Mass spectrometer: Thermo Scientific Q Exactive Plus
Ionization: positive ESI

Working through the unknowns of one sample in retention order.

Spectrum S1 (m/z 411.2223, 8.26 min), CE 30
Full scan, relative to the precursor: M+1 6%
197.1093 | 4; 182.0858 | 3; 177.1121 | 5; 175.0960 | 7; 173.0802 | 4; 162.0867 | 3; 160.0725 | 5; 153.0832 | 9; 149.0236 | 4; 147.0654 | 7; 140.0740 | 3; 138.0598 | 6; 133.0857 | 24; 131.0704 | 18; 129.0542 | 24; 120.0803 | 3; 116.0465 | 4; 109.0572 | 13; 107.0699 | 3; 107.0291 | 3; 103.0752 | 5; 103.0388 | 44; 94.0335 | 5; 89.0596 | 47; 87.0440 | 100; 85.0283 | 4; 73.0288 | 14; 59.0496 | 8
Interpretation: C18H35O10+; most likely C18H34O10 as [M+H]+. No structure assigned. Estimated probability 0.87.
Peak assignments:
  m/z 59.0496 C3H7O+
  m/z 73.0288 C3H5O2+
  m/z 85.0283 C4H5O2+
  m/z 87.0440 C4H7O2+
  m/z 89.0596 C4H9O2+
  m/z 103.0388 C4H7O3+
  m/z 103.0752 C5H11O2+
  m/z 129.0542 C6H9O3+
  m/z 131.0704 C6H11O3+
  m/z 147.0654 C6H11O4+
  m/z 173.0802 C8H13O4+
  m/z 175.0960 C8H15O4+
  m/z 177.1121 C8H17O4+
Possible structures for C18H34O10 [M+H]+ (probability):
  O=C1COCCOCCOCCOCCOCCOCCOCCOCCO1 (in silico), p=0.15
  none of these, p=0.85

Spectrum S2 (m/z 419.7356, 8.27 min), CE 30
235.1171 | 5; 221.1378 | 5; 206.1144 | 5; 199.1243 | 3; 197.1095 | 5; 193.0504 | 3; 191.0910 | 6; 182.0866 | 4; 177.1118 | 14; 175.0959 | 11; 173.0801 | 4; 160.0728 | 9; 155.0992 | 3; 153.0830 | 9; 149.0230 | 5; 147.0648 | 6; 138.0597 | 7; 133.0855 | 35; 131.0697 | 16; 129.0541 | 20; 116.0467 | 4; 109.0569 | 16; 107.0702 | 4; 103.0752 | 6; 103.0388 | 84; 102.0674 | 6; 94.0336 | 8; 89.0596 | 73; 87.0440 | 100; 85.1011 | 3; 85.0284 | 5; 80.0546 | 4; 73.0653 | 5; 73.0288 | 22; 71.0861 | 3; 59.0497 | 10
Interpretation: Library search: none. No confident formula. By mass alone: 103.0752 C5H11O2+, 103.0388 C4H7O3+, 89.0596 C4H9O2+, 87.0440 C4H7O2+, 85.0284 C4H5O2+, 73.0288 C3H5O2+, 59.0497 C3H7O+. Commonly read as 89.0596 (polyethylene glycol unit), though other structures fit. The spectrum may be mixed.

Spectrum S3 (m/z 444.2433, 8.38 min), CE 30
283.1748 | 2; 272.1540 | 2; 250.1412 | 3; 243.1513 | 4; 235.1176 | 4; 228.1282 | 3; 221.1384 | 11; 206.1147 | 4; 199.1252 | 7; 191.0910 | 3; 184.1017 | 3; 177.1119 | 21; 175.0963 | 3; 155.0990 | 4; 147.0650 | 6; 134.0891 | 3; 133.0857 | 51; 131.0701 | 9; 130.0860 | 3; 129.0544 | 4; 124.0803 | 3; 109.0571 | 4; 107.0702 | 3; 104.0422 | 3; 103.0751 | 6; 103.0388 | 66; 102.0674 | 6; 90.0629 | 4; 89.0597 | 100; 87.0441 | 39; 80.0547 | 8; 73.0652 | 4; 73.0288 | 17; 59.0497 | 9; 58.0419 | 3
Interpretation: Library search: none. Ranked ion formulas (unconfirmed): C18H38NO11+ (84% of fragment height). Top candidate: [M+NH4]+ of C18H34O11. Under C18H38NO11+: fragment formulas: 221.1384 C10H21O5+, 177.1119 C8H17O4+, 147.0650 C6H11O4+, 131.0701 C6H11O3+, 103.0751 C5H11O2+, 103.0388 C4H7O3+, 89.0597 C4H9O2+, 87.0441 C4H7O2+, 73.0288 C3H5O2+, 59.0497 C3H7O+. The spectrum may be mixed.

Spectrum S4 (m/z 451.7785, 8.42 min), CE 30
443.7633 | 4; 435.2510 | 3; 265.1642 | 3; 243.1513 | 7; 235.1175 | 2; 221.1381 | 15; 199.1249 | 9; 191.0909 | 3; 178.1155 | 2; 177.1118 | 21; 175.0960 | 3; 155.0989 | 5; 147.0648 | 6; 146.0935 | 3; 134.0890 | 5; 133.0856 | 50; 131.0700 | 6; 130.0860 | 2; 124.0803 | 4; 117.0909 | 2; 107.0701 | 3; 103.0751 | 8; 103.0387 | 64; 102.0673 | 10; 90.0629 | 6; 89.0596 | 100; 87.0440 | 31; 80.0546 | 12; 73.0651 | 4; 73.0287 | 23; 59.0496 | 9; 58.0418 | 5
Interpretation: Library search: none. No confident formula. By mass alone: 131.0700 C6H11O3+, 103.0751 C5H11O2+, 103.0387 C4H7O3+, 89.0596 C4H9O2+, 87.0440 C4H7O2+, 73.0287 C3H5O2+, 59.0496 C3H7O+. Commonly read as 89.0596 (polyethylene glycol unit), though other structures fit. The spectrum may be mixed.

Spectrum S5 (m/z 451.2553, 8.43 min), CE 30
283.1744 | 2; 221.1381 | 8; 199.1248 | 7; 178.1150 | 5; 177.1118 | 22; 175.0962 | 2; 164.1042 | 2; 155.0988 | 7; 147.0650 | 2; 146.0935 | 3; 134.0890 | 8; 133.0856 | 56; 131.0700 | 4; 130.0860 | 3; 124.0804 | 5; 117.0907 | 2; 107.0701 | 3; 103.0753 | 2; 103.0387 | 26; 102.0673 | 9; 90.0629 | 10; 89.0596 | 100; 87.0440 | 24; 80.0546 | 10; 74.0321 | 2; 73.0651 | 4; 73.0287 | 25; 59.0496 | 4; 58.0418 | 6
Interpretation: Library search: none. No confident formula. By mass alone: 103.0387 C4H7O3+, 89.0596 C4H9O2+, 87.0440 C4H7O2+, 73.0287 C3H5O2+. Commonly read as 89.0596 (polyethylene glycol unit), though other structures fit. The spectrum may be mixed.

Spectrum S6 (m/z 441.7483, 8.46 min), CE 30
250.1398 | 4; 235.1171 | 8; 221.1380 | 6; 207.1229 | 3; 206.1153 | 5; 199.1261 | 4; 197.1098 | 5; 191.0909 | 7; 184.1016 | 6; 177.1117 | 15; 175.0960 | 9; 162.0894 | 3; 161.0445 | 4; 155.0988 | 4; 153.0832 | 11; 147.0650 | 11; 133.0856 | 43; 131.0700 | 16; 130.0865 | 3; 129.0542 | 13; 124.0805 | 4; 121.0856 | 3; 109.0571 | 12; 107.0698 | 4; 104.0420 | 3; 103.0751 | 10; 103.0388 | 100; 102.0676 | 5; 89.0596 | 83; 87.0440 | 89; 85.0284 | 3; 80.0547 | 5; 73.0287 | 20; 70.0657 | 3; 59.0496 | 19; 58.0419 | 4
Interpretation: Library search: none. No confident formula. By mass alone: 131.0700 C6H11O3+, 103.0751 C5H11O2+, 103.0388 C4H7O3+, 89.0596 C4H9O2+, 87.0440 C4H7O2+, 73.0287 C3H5O2+, 59.0496 C3H7O+. Commonly read as 89.0596 (polyethylene glycol unit), though other structures fit. The spectrum may be mixed.

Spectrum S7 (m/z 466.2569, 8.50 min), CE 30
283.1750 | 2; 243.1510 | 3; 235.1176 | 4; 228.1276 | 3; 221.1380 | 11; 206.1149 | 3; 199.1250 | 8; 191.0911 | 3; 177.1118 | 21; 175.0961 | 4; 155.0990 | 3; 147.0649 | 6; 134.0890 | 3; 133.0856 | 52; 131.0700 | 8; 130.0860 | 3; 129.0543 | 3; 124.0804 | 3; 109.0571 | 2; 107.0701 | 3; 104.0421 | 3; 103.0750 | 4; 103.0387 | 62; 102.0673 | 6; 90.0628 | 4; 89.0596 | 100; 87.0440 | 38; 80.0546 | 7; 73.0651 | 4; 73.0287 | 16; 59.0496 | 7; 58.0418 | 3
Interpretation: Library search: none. Ranked ion formulas (unconfirmed): C21H41NO8P+ (93% of fragment height). By mass alone: 131.0700 C6H11O3+, 103.0387 C4H7O3+, 89.0596 C4H9O2+, 87.0440 C4H7O2+, 73.0287 C3H5O2+, 59.0496 C3H7O+. Commonly read as 89.0596 (polyethylene glycol unit), though other structures fit. The spectrum may be mixed.

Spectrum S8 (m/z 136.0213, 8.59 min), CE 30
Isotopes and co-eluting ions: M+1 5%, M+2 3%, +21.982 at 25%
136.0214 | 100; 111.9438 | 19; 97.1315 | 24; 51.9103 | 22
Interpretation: Ion formula probably C7H6NS+.

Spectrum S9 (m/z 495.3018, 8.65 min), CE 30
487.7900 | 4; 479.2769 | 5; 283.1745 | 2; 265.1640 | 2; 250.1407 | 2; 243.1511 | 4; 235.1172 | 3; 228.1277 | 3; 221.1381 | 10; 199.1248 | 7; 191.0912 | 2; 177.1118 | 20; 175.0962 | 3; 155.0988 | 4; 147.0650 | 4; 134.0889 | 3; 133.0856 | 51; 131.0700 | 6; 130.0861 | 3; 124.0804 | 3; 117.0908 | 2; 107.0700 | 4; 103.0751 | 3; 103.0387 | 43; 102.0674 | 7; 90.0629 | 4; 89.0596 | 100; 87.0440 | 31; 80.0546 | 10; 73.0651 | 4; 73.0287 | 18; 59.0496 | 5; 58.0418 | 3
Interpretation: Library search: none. No confident formula. By mass alone: 131.0700 C6H11O3+, 103.0387 C4H7O3+, 89.0596 C4H9O2+, 87.0440 C4H7O2+, 73.0287 C3H5O2+. Commonly read as 89.0596 (polyethylene glycol unit), though other structures fit. The spectrum may be mixed.

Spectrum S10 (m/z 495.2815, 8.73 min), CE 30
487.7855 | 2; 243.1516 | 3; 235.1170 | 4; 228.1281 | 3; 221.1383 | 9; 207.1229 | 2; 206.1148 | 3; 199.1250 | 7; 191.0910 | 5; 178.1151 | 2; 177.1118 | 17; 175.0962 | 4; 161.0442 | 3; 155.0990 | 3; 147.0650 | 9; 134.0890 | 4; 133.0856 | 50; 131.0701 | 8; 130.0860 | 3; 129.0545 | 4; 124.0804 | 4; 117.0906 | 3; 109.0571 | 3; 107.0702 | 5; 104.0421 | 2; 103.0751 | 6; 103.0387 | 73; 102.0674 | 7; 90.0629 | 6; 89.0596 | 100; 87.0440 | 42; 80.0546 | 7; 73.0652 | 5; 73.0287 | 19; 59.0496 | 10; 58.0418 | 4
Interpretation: Ion formula probably C23H43O11+. Estimated probability 0.51. The spectrum may be mixed.
Peak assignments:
  m/z 59.0496 C3H7O+
  m/z 73.0287 C3H5O2+
  m/z 73.0652 C4H9O+
  m/z 87.0440 C4H7O2+
  m/z 89.0596 C4H9O2+
  m/z 103.0387 C4H7O3+
  m/z 103.0751 C5H11O2+
  m/z 107.0702 C4H11O3+
  m/z 131.0701 C6H11O3+
  m/z 147.0650 C6H11O4+
  m/z 177.1118 C8H17O4+
  m/z 191.0910 C8H15O5+
  m/z 221.1383 C10H21O5+
  m/z 235.1170 C10H19O6+

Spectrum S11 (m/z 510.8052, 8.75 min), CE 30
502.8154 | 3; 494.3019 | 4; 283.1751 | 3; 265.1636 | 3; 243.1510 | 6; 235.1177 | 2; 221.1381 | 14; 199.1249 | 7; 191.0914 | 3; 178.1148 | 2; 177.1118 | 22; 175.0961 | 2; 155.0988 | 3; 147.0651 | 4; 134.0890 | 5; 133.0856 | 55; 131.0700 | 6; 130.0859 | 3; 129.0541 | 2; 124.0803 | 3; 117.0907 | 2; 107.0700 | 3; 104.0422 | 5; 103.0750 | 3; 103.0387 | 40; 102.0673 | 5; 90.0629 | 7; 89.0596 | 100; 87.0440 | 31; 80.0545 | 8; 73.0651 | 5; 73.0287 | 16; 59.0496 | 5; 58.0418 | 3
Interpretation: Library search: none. No confident formula. By mass alone: 131.0700 C6H11O3+, 103.0387 C4H7O3+, 89.0596 C4H9O2+, 87.0440 C4H7O2+, 73.0287 C3H5O2+. Commonly read as 89.0596 (polyethylene glycol unit), though other structures fit. The spectrum may be mixed.

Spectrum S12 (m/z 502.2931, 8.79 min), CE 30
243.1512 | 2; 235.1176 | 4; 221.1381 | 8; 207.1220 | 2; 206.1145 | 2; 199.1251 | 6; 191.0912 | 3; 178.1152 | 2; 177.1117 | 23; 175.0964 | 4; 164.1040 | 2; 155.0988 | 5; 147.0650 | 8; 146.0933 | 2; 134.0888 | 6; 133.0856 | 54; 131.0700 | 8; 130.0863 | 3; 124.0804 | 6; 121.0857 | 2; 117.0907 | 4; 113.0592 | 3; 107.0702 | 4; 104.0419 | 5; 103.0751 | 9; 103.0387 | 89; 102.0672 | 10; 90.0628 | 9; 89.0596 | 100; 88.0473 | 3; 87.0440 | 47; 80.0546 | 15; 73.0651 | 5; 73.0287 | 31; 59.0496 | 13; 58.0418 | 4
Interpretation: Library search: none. No confident formula. By mass alone: 131.0700 C6H11O3+, 103.0751 C5H11O2+, 103.0387 C4H7O3+, 89.0596 C4H9O2+, 87.0440 C4H7O2+, 73.0651 C4H9O+, 73.0287 C3H5O2+, 59.0496 C3H7O+. Commonly read as 89.0596 (polyethylene glycol unit), though other structures fit. The spectrum may be mixed.

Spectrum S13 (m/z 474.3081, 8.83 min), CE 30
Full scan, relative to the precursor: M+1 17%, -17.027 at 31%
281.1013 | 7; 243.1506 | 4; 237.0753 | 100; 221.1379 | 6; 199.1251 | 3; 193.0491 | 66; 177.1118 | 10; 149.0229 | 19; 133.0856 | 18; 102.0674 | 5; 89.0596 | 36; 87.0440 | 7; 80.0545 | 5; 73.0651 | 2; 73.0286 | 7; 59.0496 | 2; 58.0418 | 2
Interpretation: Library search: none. No confident formula. By mass alone: 89.0596 C4H9O2+, 87.0440 C4H7O2+, 73.0286 C3H5O2+. Commonly read as 89.0596 (polyethylene glycol unit), though other structures fit.

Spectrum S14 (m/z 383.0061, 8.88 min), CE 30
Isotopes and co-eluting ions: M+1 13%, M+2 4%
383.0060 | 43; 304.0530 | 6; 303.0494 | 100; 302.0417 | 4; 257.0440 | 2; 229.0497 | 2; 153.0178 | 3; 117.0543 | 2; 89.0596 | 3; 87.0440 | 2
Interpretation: Tentatively O=c1c(O)c(-c2ccc(OS(=O)(=O)O)c(O)c2)oc2cc(O)cc(O)c12 or a related isomer (C15H10O10S, [M+H]+). Estimated probability 0.51.
Peak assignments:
  m/z 303.0494 C15H11O7+ (loss of SO3)
  m/z 383.0060 C15H11O10S+ (precursor)
Possible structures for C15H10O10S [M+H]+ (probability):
  Quercetin 3-O-sulfate, O=c1c(OS(=O)(=O)O)c(-c2ccc(O)c(O)c2)oc2cc(O)cc(O)c12, p=0.30
  O=c1c(O)c(-c2ccc(OS(=O)(=O)O)c(O)c2)oc2cc(O)cc(O)c12, p=0.12
  quercetin 3'-sulfate, O=c1c(O)c(-c2ccc(O)c(OS(=O)(=O)O)c2)oc2cc(O)cc(O)c12, p=0.06
  Quercetin 7-O-sulfate, O=c1c(O)c(-c2ccc(O)c(O)c2)oc2cc(OS(=O)(=O)O)cc(O)c12, p=0.03
  none of these, p=0.49

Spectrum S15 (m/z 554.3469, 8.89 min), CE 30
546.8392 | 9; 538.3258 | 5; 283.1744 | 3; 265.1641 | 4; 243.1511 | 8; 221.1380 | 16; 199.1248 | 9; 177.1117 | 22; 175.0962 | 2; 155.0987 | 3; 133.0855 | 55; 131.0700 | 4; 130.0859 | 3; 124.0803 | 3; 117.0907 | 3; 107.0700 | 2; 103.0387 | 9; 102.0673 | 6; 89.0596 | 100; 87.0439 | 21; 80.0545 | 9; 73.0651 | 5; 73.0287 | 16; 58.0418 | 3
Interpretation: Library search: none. No confident formula. By mass alone: 103.0387 C4H7O3+, 89.0596 C4H9O2+, 87.0439 C4H7O2+, 73.0287 C3H5O2+. Commonly read as 89.0596 (polyethylene glycol unit), though other structures fit. The spectrum may be mixed.

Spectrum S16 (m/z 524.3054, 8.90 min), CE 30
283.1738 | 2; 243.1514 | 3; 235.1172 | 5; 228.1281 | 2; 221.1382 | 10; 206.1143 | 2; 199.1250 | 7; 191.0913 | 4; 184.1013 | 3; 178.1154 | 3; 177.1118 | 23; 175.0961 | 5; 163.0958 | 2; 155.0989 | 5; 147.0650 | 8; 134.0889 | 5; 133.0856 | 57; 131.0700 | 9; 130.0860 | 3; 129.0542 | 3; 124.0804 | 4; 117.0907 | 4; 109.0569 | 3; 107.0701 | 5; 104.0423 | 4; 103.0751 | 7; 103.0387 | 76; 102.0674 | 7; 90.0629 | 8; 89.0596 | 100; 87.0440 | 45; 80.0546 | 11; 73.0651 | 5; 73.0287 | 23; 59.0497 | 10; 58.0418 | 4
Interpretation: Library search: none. No confident formula. By mass alone: 147.0650 C6H11O4+, 131.0700 C6H11O3+, 107.0701 C4H11O3+, 103.0751 C5H11O2+, 103.0387 C4H7O3+, 89.0596 C4H9O2+, 87.0440 C4H7O2+, 73.0287 C3H5O2+, 59.0497 C3H7O+. Commonly read as 89.0596 (polyethylene glycol unit), though other structures fit. The spectrum may be mixed.
